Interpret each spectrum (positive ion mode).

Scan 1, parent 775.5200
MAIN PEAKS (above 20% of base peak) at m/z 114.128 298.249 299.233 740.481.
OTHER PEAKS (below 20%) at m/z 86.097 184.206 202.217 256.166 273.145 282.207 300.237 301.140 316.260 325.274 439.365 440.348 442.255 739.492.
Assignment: Low-mass fragments fit 114.128 C7H16N+, 86.097 C5H12N+. Elutes at 43.0 min.

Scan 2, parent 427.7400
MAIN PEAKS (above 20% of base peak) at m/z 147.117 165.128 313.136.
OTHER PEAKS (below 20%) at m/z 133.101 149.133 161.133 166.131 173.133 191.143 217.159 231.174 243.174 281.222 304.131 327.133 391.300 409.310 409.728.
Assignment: Low-mass fragments fit 173.133 C13H17+, 165.128 C11H17O+, 161.133 C12H17+, 149.133 C11H17+, 147.117 C11H15+, 133.101 C10H13+. Elutes at 43.0 min.

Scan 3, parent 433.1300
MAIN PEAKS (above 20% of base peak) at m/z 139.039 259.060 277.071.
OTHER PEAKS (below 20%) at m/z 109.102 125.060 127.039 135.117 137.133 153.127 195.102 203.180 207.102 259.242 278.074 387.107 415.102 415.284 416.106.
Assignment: Low-mass fragments fit 153.127 C10H17O+, 139.039 C7H7O3+, 137.133 C10H17+, 135.117 C10H15+, 127.039 C6H7O3+, 125.060 C7H9O2+, 109.102 C8H13+. Elutes at 43.1 min.

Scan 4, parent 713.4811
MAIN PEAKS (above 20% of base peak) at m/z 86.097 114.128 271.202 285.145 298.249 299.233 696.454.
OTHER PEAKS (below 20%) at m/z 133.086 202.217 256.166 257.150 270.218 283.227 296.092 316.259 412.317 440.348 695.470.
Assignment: Ion formula probably C35H65N6O9+. Elutes at 43.1 min.
Peaks:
696.454 = C35H62N5O9+
695.470 = C35H63N6O8+
440.348 = C22H44N6O3+•
412.317 = C20H40N6O3+•
299.233 = C16H31N2O3+
298.249 = C16H32N3O2+
285.145 = C13H21N2O5+
283.227 = C17H31O3+
271.202 = C14H27N2O3+
270.218 = C14H28N3O2+
257.150 = C12H21N2O4+
256.166 = C12H22N3O3+
202.217 = C12H28NO+
114.128 = C7H16N+
86.097 = C5H12N+

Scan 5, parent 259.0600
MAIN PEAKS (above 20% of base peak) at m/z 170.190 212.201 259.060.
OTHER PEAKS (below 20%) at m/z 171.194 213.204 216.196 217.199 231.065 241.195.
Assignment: Neutral losses: CO to 231.065. Elutes at 43.1 min.

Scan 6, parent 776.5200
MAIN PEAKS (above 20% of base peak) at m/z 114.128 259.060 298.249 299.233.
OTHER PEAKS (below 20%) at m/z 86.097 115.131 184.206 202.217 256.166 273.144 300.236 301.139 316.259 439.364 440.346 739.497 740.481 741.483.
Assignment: Neutral losses: H2O + NH3 to 741.483. Low-mass fragments fit 114.128 C7H16N+, 86.097 C5H12N+. Possible markers: 86.097 (leucine or isoleucine immonium). Elutes at 43.1 min.

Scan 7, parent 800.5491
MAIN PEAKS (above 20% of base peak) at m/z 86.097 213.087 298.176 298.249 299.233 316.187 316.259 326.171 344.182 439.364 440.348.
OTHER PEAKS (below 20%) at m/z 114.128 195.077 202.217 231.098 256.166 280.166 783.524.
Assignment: Neutral losses: NH3 to 783.524. Low-mass fragments fit 114.128 C7H16N+, 86.097 C5H12N+. Possible markers: 86.097 (leucine or isoleucine immonium). Elutes at 43.1 min.

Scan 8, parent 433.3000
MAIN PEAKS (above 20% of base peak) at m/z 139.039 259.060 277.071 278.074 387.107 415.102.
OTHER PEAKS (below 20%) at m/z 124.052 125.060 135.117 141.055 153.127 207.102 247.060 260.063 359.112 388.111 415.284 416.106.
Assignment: Low-mass fragments fit 139.039 C7H7O3+, 135.117 C10H15+, 125.060 C7H9O2+. Elutes at 43.1 min.

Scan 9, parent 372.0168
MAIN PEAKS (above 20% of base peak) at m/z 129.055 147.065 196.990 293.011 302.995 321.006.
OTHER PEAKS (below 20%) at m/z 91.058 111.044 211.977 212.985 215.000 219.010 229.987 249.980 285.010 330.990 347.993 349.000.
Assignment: Low-mass fragments fit 129.055 C6H9O3+, 111.044 C6H7O2+. Elutes at 43.2 min.

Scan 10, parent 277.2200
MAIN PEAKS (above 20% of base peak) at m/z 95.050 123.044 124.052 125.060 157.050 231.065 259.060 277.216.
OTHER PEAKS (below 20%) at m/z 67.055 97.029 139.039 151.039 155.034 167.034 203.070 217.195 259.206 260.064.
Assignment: Unknown. Elutes at 43.2 min.

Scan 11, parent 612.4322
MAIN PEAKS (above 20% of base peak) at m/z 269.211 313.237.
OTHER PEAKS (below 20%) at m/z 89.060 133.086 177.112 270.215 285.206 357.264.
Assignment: Low-mass fragments fit 133.086 C6H13O3+, 89.060 C4H9O2+. Elutes at 43.3 min.

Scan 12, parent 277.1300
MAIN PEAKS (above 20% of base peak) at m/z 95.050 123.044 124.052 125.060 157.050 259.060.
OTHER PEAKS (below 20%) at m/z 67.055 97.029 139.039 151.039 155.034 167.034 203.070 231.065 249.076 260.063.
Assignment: Low-mass fragments fit 125.060 C7H9O2+, 95.050 C6H7O+. Elutes at 43.3 min.

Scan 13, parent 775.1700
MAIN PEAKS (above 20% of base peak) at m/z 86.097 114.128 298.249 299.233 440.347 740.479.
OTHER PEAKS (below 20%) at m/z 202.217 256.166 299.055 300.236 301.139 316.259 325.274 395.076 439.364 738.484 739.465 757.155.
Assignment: Low-mass fragments fit 114.128 C7H16N+, 86.097 C5H12N+. Elutes at 43.4 min.

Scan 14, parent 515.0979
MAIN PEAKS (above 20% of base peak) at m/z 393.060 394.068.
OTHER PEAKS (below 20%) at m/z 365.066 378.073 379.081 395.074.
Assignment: Ranked ion formulas (unconfirmed): C29H23O5S2+ (score 0.53, explains 100%); C23H24NaO10S+ (score 0.24, explains 100%). The first would be C29H22O5S2 as [M+H]+. Assuming C29H23O5S2+: fragment formulas: 393.060 C25H13O3S+, 379.081 C25H15O2S+, 365.066 C24H13O2S+. Elutes at 43.5 min.

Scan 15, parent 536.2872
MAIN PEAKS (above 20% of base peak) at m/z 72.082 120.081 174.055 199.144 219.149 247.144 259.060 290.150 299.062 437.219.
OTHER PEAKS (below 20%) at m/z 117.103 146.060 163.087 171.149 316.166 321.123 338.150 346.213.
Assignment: C29H38N5O5+; most likely C29H37N5O5 as [M+H]+. No structure assigned. Elutes at 43.5 min.
Chance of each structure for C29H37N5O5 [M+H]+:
CC(C)C1NC(=O)C(Cc2ccccc2)NC(=O)C(CC(=O)c2ccccc2N)NC(=O)C(C(C)C)NC1=O (in silico): 10%
not listed: 90%
Peaks:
437.219 = C24H29N4O4+
346.213 = C19H28N3O3+
338.150 = C19H20N3O3+
316.166 = C17H22N3O3+
290.150 = C15H20N3O3+
259.060 = C14H11O5+
247.144 = C14H19N2O2+
219.149 = C13H19N2O+
199.144 = C10H19N2O2+
174.055 = C10H8NO2+
171.149 = C9H19N2O+
163.087 = C9H11N2O+
146.060 = C9H8NO+
120.081 = C8H10N+
117.103 = C5H13N2O+
72.082 = C4H10N+

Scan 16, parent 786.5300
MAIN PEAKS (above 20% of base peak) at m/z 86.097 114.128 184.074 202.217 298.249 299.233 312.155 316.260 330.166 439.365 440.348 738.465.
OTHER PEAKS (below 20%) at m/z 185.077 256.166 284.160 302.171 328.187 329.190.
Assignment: Low-mass fragments fit 114.128 C7H16N+, 86.097 C5H12N+. Elutes at 43.5 min.

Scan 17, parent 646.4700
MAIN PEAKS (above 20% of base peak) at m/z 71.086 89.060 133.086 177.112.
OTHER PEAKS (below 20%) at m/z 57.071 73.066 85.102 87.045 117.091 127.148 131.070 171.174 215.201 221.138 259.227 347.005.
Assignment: Ranked ion formulas (unconfirmed): C35H68NO7S+ (score 0.34, explains 94%). Low-mass fragments fit 133.086 C6H13O3+, 127.148 C9H19+, 117.091 C6H13O2+, 89.060 C4H9O2+, 87.045 C4H7O2+, 85.102 C6H13+, 73.066 C4H9O+, 71.086 C5H11+. Possible markers: 133.086 (polyethylene glycol unit), 89.060 (polyethylene glycol unit). Elutes at 43.5 min.

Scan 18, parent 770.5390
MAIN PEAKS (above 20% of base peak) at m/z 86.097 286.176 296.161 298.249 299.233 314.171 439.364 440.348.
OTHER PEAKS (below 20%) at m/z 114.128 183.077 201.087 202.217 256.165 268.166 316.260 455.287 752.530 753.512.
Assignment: Low-mass fragments fit 114.128 C7H16N+, 86.097 C5H12N+. Possible markers: 86.097 (leucine or isoleucine immonium). Elutes at 43.7 min.

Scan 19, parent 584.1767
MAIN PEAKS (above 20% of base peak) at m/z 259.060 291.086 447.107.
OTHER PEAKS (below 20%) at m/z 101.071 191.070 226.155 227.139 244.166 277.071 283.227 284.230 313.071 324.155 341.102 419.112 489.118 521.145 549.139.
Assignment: C29H30NO12+; most likely C29H26O12 as [M+NH4]+. No structure assigned. Elutes at 43.7 min.

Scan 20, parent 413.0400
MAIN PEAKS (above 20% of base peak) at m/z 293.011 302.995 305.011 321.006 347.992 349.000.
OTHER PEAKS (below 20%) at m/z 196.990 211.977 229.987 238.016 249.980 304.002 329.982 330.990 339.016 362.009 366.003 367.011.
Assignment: Likely iron adduct ion: FeC15H19NO9+. Elutes at 43.7 min.

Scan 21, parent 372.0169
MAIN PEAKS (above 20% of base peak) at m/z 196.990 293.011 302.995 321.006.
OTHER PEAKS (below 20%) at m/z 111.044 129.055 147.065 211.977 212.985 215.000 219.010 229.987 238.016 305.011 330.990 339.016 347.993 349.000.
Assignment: Ranked ion formulas (unconfirmed): C9H14N3O9S2+ (score 0.22, explains 85%). Low-mass fragments fit 129.055 C6H9O3+, 111.044 C6H7O2+. Elutes at 43.7 min.

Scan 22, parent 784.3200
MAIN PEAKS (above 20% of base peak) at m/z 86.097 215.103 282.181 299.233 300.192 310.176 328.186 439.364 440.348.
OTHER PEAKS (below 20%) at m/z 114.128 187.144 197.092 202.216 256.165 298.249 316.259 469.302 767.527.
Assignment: Low-mass fragments fit 114.128 C7H16N+, 86.097 C5H12N+. Elutes at 44.0 min.

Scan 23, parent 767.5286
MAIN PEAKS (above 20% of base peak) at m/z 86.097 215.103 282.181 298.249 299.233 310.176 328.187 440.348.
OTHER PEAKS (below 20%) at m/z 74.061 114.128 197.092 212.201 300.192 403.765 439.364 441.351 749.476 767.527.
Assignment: Low-mass fragments fit 114.128 C7H16N+, 86.097 C5H12N+, 74.061 C3H8NO+. Possible markers: 86.097 (leucine or isoleucine immonium). Elutes at 44.0 min.

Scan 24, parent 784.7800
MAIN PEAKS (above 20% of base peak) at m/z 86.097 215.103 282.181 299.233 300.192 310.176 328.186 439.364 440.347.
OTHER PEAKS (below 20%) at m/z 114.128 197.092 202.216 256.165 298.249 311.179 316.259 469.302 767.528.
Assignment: Low-mass fragments fit 114.128 C7H16N+, 86.097 C5H12N+. Possible markers: 86.097 (leucine or isoleucine immonium). Elutes at 44.0 min.

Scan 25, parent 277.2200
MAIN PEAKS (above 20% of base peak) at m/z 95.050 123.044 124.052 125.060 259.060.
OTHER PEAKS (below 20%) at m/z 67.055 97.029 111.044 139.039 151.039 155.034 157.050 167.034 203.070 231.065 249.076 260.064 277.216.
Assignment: Unassigned. Elutes at 44.0 min.

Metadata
Organism: Aspergillus nidulans
Acquired on: Q Exactive
Preparation in this study: Organic solvent extracts of fungal cultures analysed by LC-MS/MS on a Q Exactive.
Extract: organic solvent extract
Genotype: rpdA knockdown
Strain: FGSC A4
Dataset: Effect of HDAC inhibition on metabolome of Aspergillus nidulans and discovery of many aspercryptins
Keywords: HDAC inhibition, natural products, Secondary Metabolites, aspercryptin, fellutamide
